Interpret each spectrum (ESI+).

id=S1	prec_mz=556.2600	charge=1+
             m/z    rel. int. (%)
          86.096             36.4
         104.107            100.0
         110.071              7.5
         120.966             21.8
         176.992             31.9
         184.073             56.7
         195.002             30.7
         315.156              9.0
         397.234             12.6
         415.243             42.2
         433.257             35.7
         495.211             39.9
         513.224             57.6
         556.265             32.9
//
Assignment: Mass differences fit C2H8NO4P to 415.243. By mass alone: 110.071 C5H8N3+, 104.107 C5H14NO+, 86.096 C5H12N+. Possible markers: 104.107 (choline). Eluted at 4.7 min.

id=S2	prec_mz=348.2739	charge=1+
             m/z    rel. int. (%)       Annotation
          67.054             32.3          C5H7+
          93.070             22.8          C7H9+
          95.085             32.3         C7H11+
         107.049             18.6         C7H7O+
         109.064             26.7         C7H9O+
         109.101             56.6         C8H13+
         119.086             23.9         C9H11+
         121.064             32.2         C8H9O+
         131.085             22.7        C10H11+
         147.081             20.3       C10H11O+
         151.111             19.3       C10H15O+
         173.117            100.0       C9H17O3+
         187.111             20.4       C13H15O+
         331.188             45.8
//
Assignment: Tentative composition C18H38NO5+. Eluted at 4.4 min.

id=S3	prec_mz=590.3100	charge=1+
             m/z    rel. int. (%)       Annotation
          60.081              9.3        C3H10N+
          70.066              2.0
          86.096             29.1        C5H12N+
         104.107            100.0       C5H14NO+
         124.999              3.0
         184.073             96.1     C5H15NO4P+
//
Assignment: Tentative composition C28H49NO10P+. Eluted at 4.8 min.

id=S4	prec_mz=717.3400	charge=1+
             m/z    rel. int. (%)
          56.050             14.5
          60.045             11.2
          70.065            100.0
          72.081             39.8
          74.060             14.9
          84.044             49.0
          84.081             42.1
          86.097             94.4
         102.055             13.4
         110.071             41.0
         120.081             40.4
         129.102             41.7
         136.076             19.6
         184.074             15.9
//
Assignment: By mass alone: 136.076 C8H10NO+, 129.102 C6H13N2O+, 120.081 C8H10N+, 110.071 C5H8N3+, 102.055 C4H8NO2+, 86.097 C5H12N+, 84.081 C5H10N+, 84.044 C4H6NO+, 74.060 C3H8NO+, 72.081 C4H10N+, 70.065 C4H8N+, 60.045 C2H6NO+, 56.050 C3H6N+. Possible markers: 136.076 (tyrosine immonium), 120.081 (phenylalanine immonium), 110.071 (histidine immonium). Eluted at 4.6 min.

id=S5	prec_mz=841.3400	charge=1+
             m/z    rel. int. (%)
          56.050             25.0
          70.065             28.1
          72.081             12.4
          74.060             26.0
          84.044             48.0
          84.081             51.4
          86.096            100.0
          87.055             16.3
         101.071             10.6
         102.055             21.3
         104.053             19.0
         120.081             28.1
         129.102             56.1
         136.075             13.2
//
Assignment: By mass alone: 136.075 C8H10NO+, 129.102 C6H13N2O+, 120.081 C8H10N+, 102.055 C4H8NO2+, 101.071 C4H9N2O+, 87.055 C3H7N2O+, 86.096 C5H12N+, 84.081 C5H10N+, 84.044 C4H6NO+, 74.060 C3H8NO+, 72.081 C4H10N+, 70.065 C4H8N+, 56.050 C3H6N+. Possible markers: 120.081 (phenylalanine immonium), 84.081 (lysine or pipecolate immonium), 84.044 (glutamate or glutamine fragment). Eluted at 4.4 min.

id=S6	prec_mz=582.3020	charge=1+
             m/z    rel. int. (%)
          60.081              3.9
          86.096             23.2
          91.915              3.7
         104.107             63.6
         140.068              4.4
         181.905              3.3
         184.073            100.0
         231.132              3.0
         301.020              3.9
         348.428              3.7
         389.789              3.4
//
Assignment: By mass alone: 104.107 C5H14NO+, 86.096 C5H12N+. Possible markers: 104.107 (choline). Formula candidates: C31H45NNaO8+ 0.32. Eluted at 4.5 min.

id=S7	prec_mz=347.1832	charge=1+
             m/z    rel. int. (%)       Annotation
          71.086             19.0         C5H11+
          99.080             14.8        C6H11O+
         107.049             14.0         C7H7O+
         109.065              6.3         C7H9O+
         121.065              7.7         C8H9O+
         136.062              6.1
         149.060              6.9        C9H9O2+
         185.096             14.1       C13H13O+
         203.142              8.1       C14H19O+
         217.122             21.2      C14H17O2+
         297.185             13.3
         329.175              6.7
         329.212             16.1
         347.183            100.0      precursor
//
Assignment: Tentative composition C18H28NaO5+. This scan alone may not settle the call. Eluted at 4.7 min.

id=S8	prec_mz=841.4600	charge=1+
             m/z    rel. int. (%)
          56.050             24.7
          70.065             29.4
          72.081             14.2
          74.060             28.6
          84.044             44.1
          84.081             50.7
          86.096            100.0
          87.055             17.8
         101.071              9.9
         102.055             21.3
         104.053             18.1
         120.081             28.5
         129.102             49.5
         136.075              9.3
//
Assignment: By mass alone: 136.075 C8H10NO+, 129.102 C6H13N2O+, 120.081 C8H10N+, 102.055 C4H8NO2+, 101.071 C4H9N2O+, 87.055 C3H7N2O+, 86.096 C5H12N+, 84.081 C5H10N+, 84.044 C4H6NO+, 74.060 C3H8NO+, 72.081 C4H10N+, 70.065 C4H8N+, 56.050 C3H6N+. Possible markers: 120.081 (phenylalanine immonium), 86.096 (leucine or isoleucine immonium), 84.081 (lysine or pipecolate immonium). Eluted at 4.3 min.

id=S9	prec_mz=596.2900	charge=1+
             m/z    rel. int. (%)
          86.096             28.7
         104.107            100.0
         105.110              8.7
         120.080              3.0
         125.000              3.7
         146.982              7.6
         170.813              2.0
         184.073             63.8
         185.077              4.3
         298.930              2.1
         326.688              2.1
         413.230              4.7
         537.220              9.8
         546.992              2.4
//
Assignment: By mass alone: 104.107 C5H14NO+, 86.096 C5H12N+. Possible markers: 104.107 (choline). Eluted at 4.5 min.

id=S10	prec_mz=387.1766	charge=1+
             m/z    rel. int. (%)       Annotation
          67.055             14.5          C5H7+
          71.086             20.5         C5H11+
          93.070             16.1          C7H9+
          95.086              8.8         C7H11+
          97.101             20.9         C7H13+
          99.080             20.7        C6H11O+
         107.049             14.3         C7H7O+
         107.086             15.1         C8H11+
         109.065             14.7         C7H9O+
         125.096             35.2        C8H13O+
         203.127             18.1      C10H19O4+
         308.258             45.8
         309.261             14.3
         387.176            100.0      precursor
//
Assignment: C20H28NaO6+; most likely C20H28O6 as [M+Na]+. No structure assigned. This scan alone may not settle the call. Eluted at 4.6 min.

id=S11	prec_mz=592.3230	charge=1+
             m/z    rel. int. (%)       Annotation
          60.081              6.4        C3H10N+
          86.096             25.9        C5H12N+
         104.107             94.1       C5H14NO+
         105.110              3.0
         125.000              8.9       C2H6O4P+
         184.073            100.0     C5H15NO4P+
         185.077              3.7
         592.324              3.9      precursor
//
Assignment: [M+H]+ of C28H50NO10P; a weak lead is 2-(prostaglandin H2)-glycero-3-phosphocholine, CCCCCC(O)C=CC1C2CC(OO2)C1CC=CCCCC(=O)OC(CO)COP(=O)([O-])OCC[N+](C)(C)C or something close to it. Eluted at 4.6 min.
Candidates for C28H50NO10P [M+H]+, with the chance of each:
- 2-(prostaglandin H2)-glycero-3-phosphocholine, CCCCCC(O)C=CC1C2CC(OO2)C1CC=CCCCC(=O)OC(CO)COP(=O)([O-])OCC[N+](C)(C)C 0.16
- 2-(prostaglandin E2)-glycero-3-phosphocholine, CCCCCC(O)C=CC1C(O)CC(=O)C1CC=CCCCC(=O)OC(CO)COP(=O)([O-])OCC[N+](C)(C)C 0.12
- other 0.72

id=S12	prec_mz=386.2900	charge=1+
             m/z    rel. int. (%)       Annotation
          67.054             10.7          C5H7+
          71.086             49.3         C5H11+
          81.070             14.9          C6H9+
          83.086             13.1         C6H11+
          93.070             13.8          C7H9+
          97.101             45.7         C7H13+
          99.080             49.4        C6H11O+
         107.085             27.0         C8H11+
         125.096             56.3        C8H13O+
         135.080             17.7        C9H11O+
         203.127             39.6      C10H19O4+
         276.231             11.5      C18H30NO+
         277.215             24.7      C18H29O2+
         308.257            100.0     C19H34NO2+
//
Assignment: Tentative composition C21H40NO5+. This ion alone may not settle the call. Eluted at 4.7 min.

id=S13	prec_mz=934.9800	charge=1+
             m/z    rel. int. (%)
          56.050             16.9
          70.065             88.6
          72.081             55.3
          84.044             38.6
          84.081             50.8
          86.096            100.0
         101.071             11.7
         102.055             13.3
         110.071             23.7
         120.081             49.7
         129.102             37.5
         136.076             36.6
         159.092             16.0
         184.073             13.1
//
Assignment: By mass alone: 159.092 C10H11N2+, 136.076 C8H10NO+, 129.102 C6H13N2O+, 120.081 C8H10N+, 110.071 C5H8N3+, 102.055 C4H8NO2+, 101.071 C4H9N2O+, 86.096 C5H12N+, 84.081 C5H10N+, 84.044 C4H6NO+, 72.081 C4H10N+, 70.065 C4H8N+, 56.050 C3H6N+. Possible markers: 159.092 (tryptophan immonium), 136.076 (tyrosine immonium), 120.081 (phenylalanine immonium). Eluted at 4.8 min.

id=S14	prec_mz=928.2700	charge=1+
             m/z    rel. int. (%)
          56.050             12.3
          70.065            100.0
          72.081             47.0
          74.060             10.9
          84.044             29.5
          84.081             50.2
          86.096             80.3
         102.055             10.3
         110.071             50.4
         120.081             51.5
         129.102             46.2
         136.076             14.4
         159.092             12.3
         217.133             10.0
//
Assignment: By mass alone: 159.092 C10H11N2+, 136.076 C8H10NO+, 129.102 C6H13N2O+, 120.081 C8H10N+, 110.071 C5H8N3+, 102.055 C4H8NO2+, 86.096 C5H12N+, 84.081 C5H10N+, 84.044 C4H6NO+, 74.060 C3H8NO+, 72.081 C4H10N+, 70.065 C4H8N+, 56.050 C3H6N+. Possible markers: 120.081 (phenylalanine immonium), 110.071 (histidine immonium), 84.081 (lysine or pipecolate immonium). Eluted at 4.6 min.

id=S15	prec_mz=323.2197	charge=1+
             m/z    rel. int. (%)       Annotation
          67.055             13.1          C5H7+
          69.070             14.8          C5H9+
          81.034             12.6         C5H5O+
          81.070             83.0          C6H9+
          93.070             31.7          C7H9+
          95.049             31.6         C6H7O+
         109.065            100.0         C7H9O+
         125.096             26.8        C8H13O+
         133.101             11.6        C10H13+
         137.096             11.2        C9H13O+
         151.112             11.3       C10H15O+
         184.073             25.3      C9H12O4+•
         291.193             24.0
         323.222             32.9      precursor
//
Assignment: Tentative composition C19H31O4+. Eluted at 4.3 min.

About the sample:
Organism or sample type: Mus musculus
Acquired on: Q Exactive
Preparation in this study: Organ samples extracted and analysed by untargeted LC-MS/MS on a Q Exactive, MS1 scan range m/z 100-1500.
Run details: sex: female; material: liver
Project: ABX 3D Mouse Plates 22-28
